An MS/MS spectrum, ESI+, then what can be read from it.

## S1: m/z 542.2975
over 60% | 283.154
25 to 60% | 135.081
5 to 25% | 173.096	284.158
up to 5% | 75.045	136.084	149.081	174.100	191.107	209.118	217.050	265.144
Tentative formulas, best first: C27H44NO10+, score 0.17. By mass alone: 135.081 C9H11O+. Retention 324 s.

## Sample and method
Source: Fusarium fujikuroi
Instrument: Q Exactive
Run details: material: culture extract; treatment: conditioned medium of R. solanacearum ΔrmyA mutant (no ralsolamycin); medium: low-nitrogen ICI medium (6 mM NH4NO3)
Study: Fusarium
MassIVE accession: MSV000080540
